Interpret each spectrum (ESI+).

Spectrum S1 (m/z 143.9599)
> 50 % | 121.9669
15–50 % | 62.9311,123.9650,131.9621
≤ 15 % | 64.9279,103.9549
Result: Reads as inorganic or metal-containing ion. Estimated probability 0.80. Observed at 11.6 min.

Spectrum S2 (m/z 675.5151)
> 50 % | 675.5150 [C39H72NaO7+ precursor]
≤ 15 % | 265.1749,293.2091,294.2101,321.2383 [C18H34NaO3+],322.2433,323.2482,355.2853,383.3143,397.2906 [C21H42NaO5+],419.2766 [C23H40NaO5+],420.2798,421.2874,447.3062 [C25H44NaO5+],448.3161,475.3358 [C27H48NaO5+],559.4323 [C33H60NaO5+],565.4829,587.4614 [C35H64NaO5+ (C4H8O2 lost)],588.4639,589.4755 [C35H66NaO5+ (C4H6O2 lost)],673.4994
Result: Best ion formula, uncertain: C39H72NaO7+. Observed at 11.3 min.

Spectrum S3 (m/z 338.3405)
> 50 % | 83.0868 [C6H11+],95.0866 [C7H11+],97.1017 [C7H13+],100.0763 [C5H10NO+],114.0917 [C6H12NO+],121.1008 [C9H13+],135.1169 [C10H15+],149.1331 [C11H17+],338.3405 [C22H44NO+ precursor]
15–50 % | 93.0709 [C7H9+],97.0658 [C6H9O+],107.0853 [C8H11+],109.1028 [C8H13+],111.0801 [C7H11O+],111.1180 [C8H15+],125.0956 [C8H13O+],128.1075 [C7H14NO+],142.1234 [C8H16NO+],153.1275 [C10H17O+],163.1472 [C12H19+],303.3029 [C22H39+ (H2O + NH3 lost)],321.3150 [C22H41O+ (NH3 lost)]
Result: Ion C22H44NO+, likely [M+H]+ of C22H43NO; structure open. Likely class: Fatty Acyls. This scan alone may not settle the call. Estimated probability 0.82. Observed at 9.3 min.

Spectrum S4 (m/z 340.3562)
> 50 % | 340.3559 [C22H46NO+ precursor]
15–50 % | 88.0766 [C4H10NO+]
≤ 15 % | 184.0716
Result: Ion C22H46NO+, likely [M+H]+ of C22H45NO; structure open. This scan alone may not settle the call. Estimated probability 0.86. Observed at 9.6 min.
Structure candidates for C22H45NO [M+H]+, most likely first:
4-octadecylmorpholine, CCCCCCCCCCCCCCCCCCN1CCOCC1 0.11
not listed 0.89

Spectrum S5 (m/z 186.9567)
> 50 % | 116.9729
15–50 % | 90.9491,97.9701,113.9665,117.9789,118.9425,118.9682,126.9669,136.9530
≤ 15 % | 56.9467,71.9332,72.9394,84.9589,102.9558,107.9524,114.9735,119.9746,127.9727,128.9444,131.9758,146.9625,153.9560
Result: Reads as inorganic or metal-containing ion. Estimated probability 0.80. Observed at 12.3 min.

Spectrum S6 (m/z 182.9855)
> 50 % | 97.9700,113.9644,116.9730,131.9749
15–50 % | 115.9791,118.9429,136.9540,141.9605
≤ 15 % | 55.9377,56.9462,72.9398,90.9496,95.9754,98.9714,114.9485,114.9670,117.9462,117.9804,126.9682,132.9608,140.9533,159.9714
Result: Reads as inorganic or metal-containing ion. Estimated probability 0.80. Observed at 12.3 min.

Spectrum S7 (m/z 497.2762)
> 50 % | 497.2753 [C28H43NaO4P+ precursor]
15–50 % | 441.2172 [C24H35NaO4P+ (C4H8 lost)]
≤ 15 % | 309.1186,442.2128
Result: [M+Na]+ of C28H43O4P; best candidate, uncertain: bis(2,4-ditert-butylphenyl) hydrogen phosphate, CC(C)(C)c1ccc(OP(=O)(O)Oc2ccc(C(C)(C)C)cc2C(C)(C)C)c(C(C)(C)C)c1. Another ion of the same compound would help confirm this. Estimated probability 0.54. Observed at 8.2 min.

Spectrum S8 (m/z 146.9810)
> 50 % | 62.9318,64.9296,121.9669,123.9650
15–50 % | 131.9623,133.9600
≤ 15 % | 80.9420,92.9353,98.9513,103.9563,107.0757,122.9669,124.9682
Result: Reads as inorganic or metal-containing ion. Estimated probability 0.80. Observed at 12.2 min.

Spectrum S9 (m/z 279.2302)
> 50 % | 81.0705 [C6H9+],95.0857 [C7H11+],109.1011 [C8H13+]
15–50 % | 67.0572,107.0842 [C8H11+],123.1162 [C9H15+]
≤ 15 % | 79.0557 [C6H7+],91.0548 [C7H7+],93.0699 [C7H9+],96.0893,105.0708 [C8H9+],108.0875,110.1070,119.0845 [C9H11+],121.1014 [C9H13+],131.0844 [C10H11+],133.1016 [C10H13+],137.1315 [C10H17+],147.1160 [C11H15+],149.1318 [C11H17+],150.1366,279.2291
Result: Tentatively the lipid FA 18:3 (C18H30O2, [M+H]+). Estimated probability 0.51. Observed at 6.5 min.

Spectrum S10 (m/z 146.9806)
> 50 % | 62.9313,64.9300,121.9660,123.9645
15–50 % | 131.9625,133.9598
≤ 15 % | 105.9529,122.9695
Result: Reads as inorganic or metal-containing ion. Estimated probability 0.80. Observed at 11.6 min.

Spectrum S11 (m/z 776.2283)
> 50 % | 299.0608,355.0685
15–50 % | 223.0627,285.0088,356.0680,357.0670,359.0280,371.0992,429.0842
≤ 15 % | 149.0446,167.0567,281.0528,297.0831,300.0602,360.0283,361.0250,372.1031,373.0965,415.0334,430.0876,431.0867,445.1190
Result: Reads as siloxane background ion. Estimated probability 0.95. Observed at 10.1 min.

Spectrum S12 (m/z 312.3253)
> 50 % | 312.3263 [C20H42NO+ precursor]
15–50 % | 88.0770 [C4H10NO+]
≤ 15 % | 80.9473
Result: Ion C20H42NO+, likely [M+H]+ of C20H41NO; structure open. This scan alone may not settle the call. Estimated probability 0.75. Observed at 9.0 min.
Structure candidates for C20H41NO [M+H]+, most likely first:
4-hexadecylmorpholine, CCCCCCCCCCCCCCCCN1CCOCC1 0.12
not listed 0.88

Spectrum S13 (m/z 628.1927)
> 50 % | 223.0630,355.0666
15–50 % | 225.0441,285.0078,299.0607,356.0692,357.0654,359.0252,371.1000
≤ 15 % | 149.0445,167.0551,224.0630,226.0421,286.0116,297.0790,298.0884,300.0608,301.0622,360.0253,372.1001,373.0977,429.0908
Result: Reads as siloxane background ion. Estimated probability 0.95. Observed at 9.1 min.

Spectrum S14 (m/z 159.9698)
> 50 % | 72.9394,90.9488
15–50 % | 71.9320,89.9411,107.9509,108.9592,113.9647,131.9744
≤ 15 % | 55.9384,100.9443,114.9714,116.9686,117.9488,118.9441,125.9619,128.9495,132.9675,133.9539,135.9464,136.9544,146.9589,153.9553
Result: Reads as inorganic or metal-containing ion. Estimated probability 0.80. Observed at 12.5 min.

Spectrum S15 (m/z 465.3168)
> 50 % | 327.2516,465.3164 [C25H46NaO6+ precursor]
15–50 % | 99.0808 [C6H11O+],155.1433 [C10H19O+],271.1897,328.2556,349.2334 [C19H34NaO4+]
≤ 15 % | 71.0886,85.1020 [C6H13+],95.0875 [C7H11+],127.1128 [C8H15O+],137.1319,156.1484,271.1597,272.1918,278.2868,293.1714 [C15H26NaO4+],299.2224,321.2016 [C17H30NaO4+],329.2652,350.2381,377.2693
Result: Best ion formula, uncertain: C25H46NaO6+. Observed at 9.5 min.

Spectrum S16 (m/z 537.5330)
> 50 % | 282.2798 [C18H36NO+]
15–50 % | 281.2967 [C18H37N2+],299.3062 [C18H39N2O+]
≤ 15 % | 283.2819,284.2865,300.3076,537.5364 [C34H69N2O2+ precursor]
Result: [M+H]+ of C34H68N2O2; a weak lead is N-[2-(hexadecanoylamino)ethyl]hexadecanamide, CCCCCCCCCCCCCCCC(=O)NCCNC(=O)CCCCCCCCCCCCCCC or something close to it. Likely class: Fatty Acyls. Estimated probability 0.68. Observed at 11.5 min.
Structure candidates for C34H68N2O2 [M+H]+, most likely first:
N-[2-(hexadecanoylamino)ethyl]hexadecanamide, CCCCCCCCCCCCCCCC(=O)NCCNC(=O)CCCCCCCCCCCCCCC 0.68
not listed 0.32

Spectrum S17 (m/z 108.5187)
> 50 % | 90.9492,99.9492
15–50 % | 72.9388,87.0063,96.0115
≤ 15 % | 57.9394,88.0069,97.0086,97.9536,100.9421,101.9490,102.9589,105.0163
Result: Reads as inorganic or metal-containing ion. Estimated probability 0.80. Observed at 12.3 min.

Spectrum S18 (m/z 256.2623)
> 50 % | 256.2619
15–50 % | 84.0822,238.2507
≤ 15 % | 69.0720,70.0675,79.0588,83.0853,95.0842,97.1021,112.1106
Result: Ion C16H34NO+, likely [M+H]+ of C16H33NO; structure open. Observed at 8.8 min.

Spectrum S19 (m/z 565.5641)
> 50 % | 282.2788 [C18H36NO+],310.3103 [C20H40NO+]
15–50 % | 281.2952 [C18H37N2+],299.3057 [C18H39N2O+],309.3272 [C20H41N2+],311.3112,327.3371 [C20H43N2O+]
≤ 15 % | 155.1427 [C10H19O+],183.0985,271.1906,283.2827,299.2123,300.3076,328.3378,355.2802,383.3137,393.2578,405.2981,406.2964,494.3483,563.3910,565.5621 [C36H73N2O2+ precursor]
Result: [M+H]+ of C36H72N2O2; probably N-[2-(hexadecanoylamino)ethyl]octadecanamide, CCCCCCCCCCCCCCCCCC(=O)NCCNC(=O)CCCCCCCCCCCCCCC or a near isomer. Estimated probability 0.72. Observed at 10.0 min.
Structure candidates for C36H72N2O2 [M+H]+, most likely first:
N-[2-(hexadecanoylamino)ethyl]octadecanamide, CCCCCCCCCCCCCCCCCC(=O)NCCNC(=O)CCCCCCCCCCCCCCC 0.72
not listed 0.28

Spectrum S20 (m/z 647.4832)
> 50 % | 647.4842 [C37H68NaO7+ precursor]
≤ 15 % | 155.1445 [C10H19O+],211.2076 [C14H27O+],265.1796,293.2090,294.2130,295.2220 [C16H32NaO3+],321.2383 [C18H34NaO3+],322.2414,327.2521,355.2839,356.2870,419.2755 [C23H40NaO5+],420.2792,447.3075 [C25H44NaO5+],475.3395 [C27H48NaO5+],531.3942,533.4136 [C31H58NaO5+],559.4284 [C33H60NaO5+ (C4H8O2 lost)],560.4321,561.4438,645.4672
Result: Best ion formula, uncertain: C37H68NaO7+. This scan alone may not settle the call. Estimated probability 0.73. Observed at 10.8 min.

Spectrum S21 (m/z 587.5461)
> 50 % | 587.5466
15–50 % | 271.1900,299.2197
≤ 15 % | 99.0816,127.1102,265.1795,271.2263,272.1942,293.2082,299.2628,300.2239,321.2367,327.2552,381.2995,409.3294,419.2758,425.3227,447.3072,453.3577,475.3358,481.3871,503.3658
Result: Ion formula C36H72N2NaO2+; adduct and structure open. Another ion of the same compound would help confirm this. Observed at 9.9 min.

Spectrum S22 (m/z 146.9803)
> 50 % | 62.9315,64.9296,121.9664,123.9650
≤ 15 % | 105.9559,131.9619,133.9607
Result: Reads as inorganic or metal-containing ion. Estimated probability 0.80. Observed at 11.1 min.

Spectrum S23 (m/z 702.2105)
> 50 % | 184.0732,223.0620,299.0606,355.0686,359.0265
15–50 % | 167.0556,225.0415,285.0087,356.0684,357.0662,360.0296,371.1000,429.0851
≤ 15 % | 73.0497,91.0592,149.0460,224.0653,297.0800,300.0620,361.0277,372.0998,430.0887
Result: Reads as siloxane background ion. Estimated probability 0.95. Observed at 9.6 min.

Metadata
Source given for the study: food metagenome
Mass spectrometer: maXis
Preparation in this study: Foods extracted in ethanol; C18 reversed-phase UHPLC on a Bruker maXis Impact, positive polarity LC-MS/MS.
Sample metadata: dose: 1x dilution; method: C18 RP-UHPLC, positive mode, maXis Impact; extract: ethanol; material: food
Project: FOOD Project - Plate 1
Tags: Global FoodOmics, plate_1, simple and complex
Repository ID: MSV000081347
